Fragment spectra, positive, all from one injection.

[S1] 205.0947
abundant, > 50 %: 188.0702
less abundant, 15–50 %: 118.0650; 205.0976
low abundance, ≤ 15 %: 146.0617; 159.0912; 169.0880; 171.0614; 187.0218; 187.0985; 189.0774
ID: Low-mass fragments fit 159.0912 C10H11N2+. Formula: undetermined. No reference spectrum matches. Observed at 1.1 min.

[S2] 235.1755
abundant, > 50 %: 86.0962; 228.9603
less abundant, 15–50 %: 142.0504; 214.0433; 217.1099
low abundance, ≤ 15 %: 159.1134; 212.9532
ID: Low-mass fragments fit 86.0962 C5H12N+. Possible markers: 86.0962 (leucine or isoleucine immonium). Formula: undetermined. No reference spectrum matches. Observed at 1.2 min.

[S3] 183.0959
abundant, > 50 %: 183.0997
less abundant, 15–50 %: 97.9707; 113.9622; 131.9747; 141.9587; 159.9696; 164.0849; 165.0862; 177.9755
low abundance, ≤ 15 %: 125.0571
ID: Likely inorganic or metal-containing ion. Observed at 1.3 min.

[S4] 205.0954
abundant, > 50 %: 188.0705 [C11H10NO2+ (NH3 lost)]
less abundant, 15–50 %: 205.0954 [precursor]
low abundance, ≤ 15 %: 144.0818; 146.0607 [C9H8NO+ (C2H5NO lost)]; 159.0955; 170.0601; 189.0701
ID: Likely Tryptophan, NC(Cc1c[nH]c2ccccc12)C(=O)O (C11H12N2O2, [M+H]+). Observed at 1.8 min.
Structure candidates for C11H12N2O2 [M+H]+, most likely first: 0.82 Tryptophan, NC(Cc1c[nH]c2ccccc12)C(=O)O; 0.18 none of these

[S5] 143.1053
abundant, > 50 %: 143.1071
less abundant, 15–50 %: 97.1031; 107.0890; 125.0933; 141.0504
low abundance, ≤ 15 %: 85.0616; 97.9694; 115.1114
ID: Ion formula C8H15O2+; adduct and structure open. A better scan would help confirm this. Observed at 1.8 min.

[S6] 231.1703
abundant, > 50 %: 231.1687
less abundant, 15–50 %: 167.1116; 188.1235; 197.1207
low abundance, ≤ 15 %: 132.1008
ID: Best ion formula, uncertain: C11H23N2O3+. A better scan would help confirm this. Observed at 2.0 min.

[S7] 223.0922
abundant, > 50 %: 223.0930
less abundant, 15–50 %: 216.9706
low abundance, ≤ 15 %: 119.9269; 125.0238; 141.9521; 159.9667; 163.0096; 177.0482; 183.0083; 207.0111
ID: Best ion formula, uncertain: C10H16NaO4+. A better scan would help confirm this. Observed at 2.1 min.

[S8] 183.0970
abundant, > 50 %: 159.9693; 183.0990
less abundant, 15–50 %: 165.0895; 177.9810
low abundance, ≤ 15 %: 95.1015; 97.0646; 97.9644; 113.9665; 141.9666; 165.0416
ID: Likely inorganic or metal-containing ion. A better scan would help confirm this. Observed at 2.2 min.

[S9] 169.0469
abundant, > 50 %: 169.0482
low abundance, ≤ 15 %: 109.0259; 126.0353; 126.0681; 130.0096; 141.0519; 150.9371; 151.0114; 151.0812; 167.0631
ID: Best ion formula, uncertain: C6H10NaO4+. A better scan would help confirm this. Observed at 2.3 min.

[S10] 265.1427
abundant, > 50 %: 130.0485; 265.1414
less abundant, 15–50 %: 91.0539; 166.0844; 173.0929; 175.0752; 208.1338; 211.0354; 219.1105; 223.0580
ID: Low-mass fragments fit 91.0539 C7H7+. Possible markers: 91.0539 (benzyl or tropylium). Formula: undetermined. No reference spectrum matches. Observed at 2.3 min.

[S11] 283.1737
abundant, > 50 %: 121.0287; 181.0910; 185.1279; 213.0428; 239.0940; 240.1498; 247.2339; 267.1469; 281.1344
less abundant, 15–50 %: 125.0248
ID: Ion formula C12H27O7+; adduct and structure open. A better scan would help confirm this. Much of the strong signal is not assigned to this ion. Observed at 2.3 min.

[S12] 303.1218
abundant, > 50 %: 137.0596 [C8H9O2+]
less abundant, 15–50 %: 138.0608
low abundance, ≤ 15 %: 153.0661; 171.1146; 214.0938; 235.0374; 241.0842 [C15H13O3+ (C2H6O2 lost)]; 273.1114 [C16H17O4+ (CH2O lost)]; 274.1198; 301.1841
ID: Likely formula C17H18O5 ([M+H]+, ion C17H19O5+). A better scan would help confirm this. Observed at 2.3 min.
Structure candidates for C17H18O5 [M+H]+, most likely first: 0.10 1,3-bis(4-hydroxy-2-methoxyphenyl)propan-1-one, COc1cc(O)ccc1CCC(=O)c1ccc(O)cc1OC; 0.03 1,3-bis(2-hydroxy-4-methoxyphenyl)propan-1-one, COc1ccc(CCC(=O)c2ccc(OC)cc2O)c(O)c1; 0.03 COc1ccc(CCC(=O)c2c(O)cc(C)cc2O)cc1O; 0.84 none of these

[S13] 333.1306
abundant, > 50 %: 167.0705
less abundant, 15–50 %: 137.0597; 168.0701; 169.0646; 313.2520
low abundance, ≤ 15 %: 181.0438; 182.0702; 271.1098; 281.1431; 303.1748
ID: Ion formula C18H21O6+; adduct and structure open. A better scan would help confirm this. Observed at 2.4 min.

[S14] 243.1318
abundant, > 50 %: 243.1332 [precursor]
less abundant, 15–50 %: 85.0386 [C3H5N2O+]; 197.1277 [C10H17N2O2+ (CH2O2 lost)]
low abundance, ≤ 15 %: 81.0703 [C6H9+]; 141.0629; 167.0744; 185.0806 [C9H13O4+ (C2H6N2 lost)]; 219.0904; 226.1249; 241.1384
ID: Likely formula C11H18N2O4 ([M+H]+, ion C11H19N2O4+). A better scan would help confirm this. Observed at 2.4 min.
Structure candidates for C11H18N2O4 [M+H]+, most likely first: 0.27 Pyroglutamylleucine, CC(C)CC(NC(=O)C1CCC(=O)N1)C(=O)O; 0.04 PyroglutamylIsoleucine, CCC(C)C(NC(=O)C1CCC(=O)N1)C(=O)O; 0.03 2-[(5-oxopyrrolidine-2-carbonyl)amino]hexanoic acid, CCCCC(NC(=O)C1CCC(=O)N1)C(=O)O; 0.66 none of these

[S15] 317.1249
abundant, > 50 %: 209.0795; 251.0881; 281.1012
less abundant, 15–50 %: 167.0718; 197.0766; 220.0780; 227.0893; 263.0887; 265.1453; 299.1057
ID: Best ion formula, uncertain: C14H21O8+. A better scan would help confirm this. Observed at 2.5 min.

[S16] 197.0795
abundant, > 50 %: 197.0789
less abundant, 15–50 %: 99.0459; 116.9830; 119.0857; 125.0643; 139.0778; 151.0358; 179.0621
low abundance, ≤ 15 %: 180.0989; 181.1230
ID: Ion formula C10H13O4+; adduct and structure open. A better scan would help confirm this. Much of the strong signal is not assigned to this ion. Observed at 2.5 min.

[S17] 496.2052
abundant, > 50 %: 185.0809 [C9H13O4+]
less abundant, 15–50 %: 209.0817 [C11H13O4+]; 281.1002; 317.1211 [C14H21O8+]; 347.1350 [C15H23O9+]
low abundance, ≤ 15 %: 133.0464; 227.0836 [C18H11+]; 237.1081; 299.1126 [C14H19O7+]; 337.0746 [C12H17O11+]
ID: Best ion formula, uncertain: C20H34NO13+. Observed at 2.5 min.

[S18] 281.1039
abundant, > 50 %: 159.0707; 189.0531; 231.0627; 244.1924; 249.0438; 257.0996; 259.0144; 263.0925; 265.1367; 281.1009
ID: Best ion formula, uncertain: C14H17O6+. A better scan would help confirm this. Much of the strong signal is not assigned to this ion. Observed at 2.5 min.

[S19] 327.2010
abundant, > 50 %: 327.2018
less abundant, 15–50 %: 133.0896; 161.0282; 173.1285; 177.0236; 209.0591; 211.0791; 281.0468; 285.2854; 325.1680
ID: Best ion formula, uncertain: C14H31O8+. Much of the strong signal is not assigned to this ion. Observed at 2.5 min.

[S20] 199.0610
abundant, > 50 %: 155.0700 [C8H11O3+ (CO2 lost)]; 199.0601 [precursor]
less abundant, 15–50 %: 124.9988; 127.1077; 140.0459 [C7H8O3+•]; 158.9721; 181.0806
ID: Tentatively Syringic acid, COc1cc(C(=O)O)cc(OC)c1O (C9H10O5, [M+H]+). Observed at 2.5 min.
Structure candidates for C9H10O5 [M+H]+, most likely first: 0.52 Syringic acid, COc1cc(C(=O)O)cc(OC)c1O; 0.04 3-Hydroxy-4,5-dimethoxybenzoic acid, COc1cc(C(=O)O)cc(O)c1OC; 0.44 none of these

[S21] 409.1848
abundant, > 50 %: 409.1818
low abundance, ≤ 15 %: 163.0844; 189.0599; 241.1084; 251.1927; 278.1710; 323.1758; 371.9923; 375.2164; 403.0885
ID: Best ion formula, uncertain: C19H30NaO8+. This ion alone may not settle the call. Observed at 2.5 min.

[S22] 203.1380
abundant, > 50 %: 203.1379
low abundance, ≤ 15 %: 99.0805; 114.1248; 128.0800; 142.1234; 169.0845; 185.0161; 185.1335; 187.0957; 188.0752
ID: Best ion formula, uncertain: C9H19N2O3+. A better scan would help confirm this. Observed at 2.5 min.

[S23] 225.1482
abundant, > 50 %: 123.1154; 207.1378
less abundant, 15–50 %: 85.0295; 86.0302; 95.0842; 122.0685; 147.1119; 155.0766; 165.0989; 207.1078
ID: Ion formula C13H21O3+; adduct and structure open. Observed at 2.6 min.

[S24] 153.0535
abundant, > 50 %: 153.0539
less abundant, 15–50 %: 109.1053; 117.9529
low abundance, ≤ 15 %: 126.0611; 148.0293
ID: Best ion formula, uncertain: C8H9O3+. A better scan would help confirm this. Observed at 2.6 min.

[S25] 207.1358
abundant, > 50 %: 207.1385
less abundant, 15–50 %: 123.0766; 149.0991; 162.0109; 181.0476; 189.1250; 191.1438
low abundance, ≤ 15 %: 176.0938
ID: Neutral losses: H2O to 189.1250, CH5N to 176.0938. Formula: undetermined. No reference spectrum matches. Observed at 2.6 min.

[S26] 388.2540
abundant, > 50 %: 207.1378 [C13H19O2+]; 371.2262 [C16H35O9+ (NH3 lost)]; 388.2558 [precursor]
less abundant, 15–50 %: 133.0883; 163.1089; 177.1062; 208.1441; 227.1656 [C13H23O3+]
low abundance, ≤ 15 %: 225.1502; 243.0017
ID: Likely Octaethylene glycol, OCCOCCOCCOCCOCCOCCOCCOCCO (C16H34O9, [M+NH4]+). Class: Organooxygen compounds. A better scan would help confirm this. Observed at 2.6 min.
Structure candidates for C16H34O9 [M+NH4]+, most likely first: 0.85 Octaethylene glycol, OCCOCCOCCOCCOCCOCCOCCOCCO; 0.15 none of these

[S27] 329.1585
abundant, > 50 %: 107.0491 [C7H7O+]
less abundant, 15–50 %: 149.0931; 173.0563; 215.1048 [C14H15O2+]; 233.0861; 233.1159 [C14H17O3+ (C2H8O4 lost)]; 269.1394 [C14H21O5+ (C2H4O2 lost)]; 329.1622 [precursor]
low abundance, ≤ 15 %: 124.0886; 191.1043
ID: Likely formula C16H24O7 ([M+H]+, ion C16H25O7+). Observed at 2.7 min.
Structure candidates for C16H24O7 [M+H]+, most likely first: 0.33 Rhododendrin, CC(CCc1ccc(O)cc1)OC1OC(CO)C(O)C(O)C1O; 0.12 CC(O)CCc1ccc(OC2OC(CO)C(O)C(O)C2O)cc1; 0.05 CC(CCc1ccc(O)cc1)OC1C(O)C(O)OC(CO)C1O; 0.05 CC(CCc1ccc(O)cc1)OC1C(O)OC(CO)C(O)C1O; 0.04 CC(CCc1ccc(O)cc1)OC1C(CO)OC(O)C(O)C1O; 0.41 none of these

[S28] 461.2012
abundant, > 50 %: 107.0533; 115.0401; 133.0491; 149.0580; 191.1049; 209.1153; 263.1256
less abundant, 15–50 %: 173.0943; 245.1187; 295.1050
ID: Ion formula C21H33O11+; adduct and structure open. A better scan would help confirm this. Observed at 2.7 min.

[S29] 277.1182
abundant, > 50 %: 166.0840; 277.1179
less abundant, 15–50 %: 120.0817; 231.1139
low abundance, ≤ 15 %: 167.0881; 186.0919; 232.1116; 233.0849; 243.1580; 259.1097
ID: Likely formula C14H16N2O4 ([M+H]+, ion C14H17N2O4+). Observed at 2.7 min.

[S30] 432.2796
abundant, > 50 %: 415.2534 [C18H39O10+ (NH3 lost)]; 432.2810 [precursor]
less abundant, 15–50 %: 177.1145 [C11H15NO+•]; 416.2557
low abundance, ≤ 15 %: 133.0866 [C6H13O3+]; 197.0836; 204.1227 [C9H18NO4+]; 205.0915; 333.1690; 417.2520
ID: Best ion formula, uncertain: C18H42NO10+. This ion alone may not settle the call. Observed at 2.7 min.

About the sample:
Organism or sample type: Homo sapiens
Acquired on: maXis
Preparation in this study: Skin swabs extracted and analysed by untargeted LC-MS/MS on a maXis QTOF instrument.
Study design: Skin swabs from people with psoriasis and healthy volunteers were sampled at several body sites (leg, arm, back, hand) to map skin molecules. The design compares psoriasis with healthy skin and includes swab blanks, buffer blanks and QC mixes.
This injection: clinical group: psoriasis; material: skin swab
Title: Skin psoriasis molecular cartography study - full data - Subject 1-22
